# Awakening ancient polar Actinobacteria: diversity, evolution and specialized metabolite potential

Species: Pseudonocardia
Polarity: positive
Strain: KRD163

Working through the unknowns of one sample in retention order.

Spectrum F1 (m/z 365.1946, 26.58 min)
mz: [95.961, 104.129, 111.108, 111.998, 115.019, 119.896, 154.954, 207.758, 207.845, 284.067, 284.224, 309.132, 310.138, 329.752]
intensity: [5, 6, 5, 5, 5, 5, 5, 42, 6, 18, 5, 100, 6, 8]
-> Ion C18H30NaO6+, likely [M+Na]+ of C18H30O6; structure open. A better scan would help confirm this.
Possible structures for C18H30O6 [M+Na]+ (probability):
- tributyl (Z)-prop-1-ene-1,2,3-tricarboxylate, CCCCOC(=O)C=C(CC(=O)OCCCC)C(=O)OCCCC 0.26
- tris(2-methylpropyl) (E)-prop-1-ene-1,2,3-tricarboxylate, CC(C)COC(=O)C=C(CC(=O)OCC(C)C)C(=O)OCC(C)C 0.06
- tributyl cyclopropane-1,2,3-tricarboxylate, CCCCOC(=O)C1C(C(=O)OCCCC)C1C(=O)OCCCC 0.06
- tris(2-methylpropyl) cyclopropane-1,2,3-tricarboxylate, CC(C)COC(=O)C1C(C(=O)OCC(C)C)C1C(=O)OCC(C)C 0.03
- none of these 0.59
Assigned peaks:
- 309.132 C14H22NaO6+ (loss of C4H8)

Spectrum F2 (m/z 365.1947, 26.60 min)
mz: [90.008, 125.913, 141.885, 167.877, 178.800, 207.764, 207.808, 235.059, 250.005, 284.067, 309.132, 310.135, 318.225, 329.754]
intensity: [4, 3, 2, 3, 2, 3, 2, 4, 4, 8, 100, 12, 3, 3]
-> Best ion formula, uncertain: C18H30NaO6+. A better scan would help confirm this.
Assigned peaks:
- 309.132 C14H22NaO6+ (loss of C4H8)

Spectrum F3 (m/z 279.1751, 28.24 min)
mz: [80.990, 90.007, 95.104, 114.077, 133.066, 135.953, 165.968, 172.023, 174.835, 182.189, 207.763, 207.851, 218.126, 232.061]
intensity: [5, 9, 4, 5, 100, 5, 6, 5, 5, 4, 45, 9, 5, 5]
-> Best ion formula, uncertain: C20H23O+. A better scan would help confirm this.
Assigned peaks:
- 133.066 C9H9O+

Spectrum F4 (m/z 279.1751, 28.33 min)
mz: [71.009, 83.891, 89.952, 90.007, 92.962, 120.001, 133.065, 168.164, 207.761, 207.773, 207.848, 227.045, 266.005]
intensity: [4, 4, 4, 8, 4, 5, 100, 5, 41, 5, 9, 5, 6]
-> Best ion formula, uncertain: C20H23O+. A better scan would help confirm this.
Assigned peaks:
- 133.065 C9H9O+

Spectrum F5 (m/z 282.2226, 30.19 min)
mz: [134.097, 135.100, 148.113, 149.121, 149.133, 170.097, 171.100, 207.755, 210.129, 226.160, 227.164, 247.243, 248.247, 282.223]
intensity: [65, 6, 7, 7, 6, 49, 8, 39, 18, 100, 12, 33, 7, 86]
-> Ion C20H28N+, likely [M+H]+ of C20H27N; structure open. A better scan would help confirm this.
Possible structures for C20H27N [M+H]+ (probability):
- N-phenyl-4-(2,4,4-trimethylpentan-2-yl)aniline, CC(C)(C)CC(C)(C)c1ccc(Nc2ccccc2)cc1 0.23
- DBDPA, CC(C)(C)c1ccc(Nc2ccc(C(C)(C)C)cc2)cc1 0.15
- 4-(2-methylheptan-2-yl)-N-phenylaniline, CCCCCC(C)(C)c1ccc(Nc2ccccc2)cc1 0.06
- none of these 0.56
Assigned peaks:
- 134.097 C9H12N+
- 148.113 C10H14N+
- 149.133 C11H17+
- 170.097 C12H12N+
- 210.129 C15H16N+ (loss of C5H12)
- 226.160 C16H20N+ (loss of C4H8)
- 282.223 C20H28N+ precursor

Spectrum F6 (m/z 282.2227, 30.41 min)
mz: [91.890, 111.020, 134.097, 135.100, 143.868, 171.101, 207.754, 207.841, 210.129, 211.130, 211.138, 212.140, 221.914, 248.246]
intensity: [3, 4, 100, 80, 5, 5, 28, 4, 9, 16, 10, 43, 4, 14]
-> Ion C20H28N+, likely [M+H]+ of C20H27N; structure open. Some main peaks are unassigned, so the spectrum may be mixed.

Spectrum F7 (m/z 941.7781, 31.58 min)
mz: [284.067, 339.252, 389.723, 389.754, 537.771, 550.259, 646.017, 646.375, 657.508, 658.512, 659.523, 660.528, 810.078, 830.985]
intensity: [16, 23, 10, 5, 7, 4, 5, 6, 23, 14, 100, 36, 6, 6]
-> Best ion formula, uncertain: C57H106NaO8+.
Assigned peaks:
- 339.252 C18H36NaO4+
- 657.508 C39H70NaO6+

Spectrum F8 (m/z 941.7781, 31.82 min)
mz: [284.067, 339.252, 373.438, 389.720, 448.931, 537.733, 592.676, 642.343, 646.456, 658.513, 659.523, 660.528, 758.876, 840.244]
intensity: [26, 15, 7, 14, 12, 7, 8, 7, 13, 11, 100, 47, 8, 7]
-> Best ion formula, uncertain: C57H106NaO8+.
Assigned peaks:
- 659.523 C39H72NaO6+
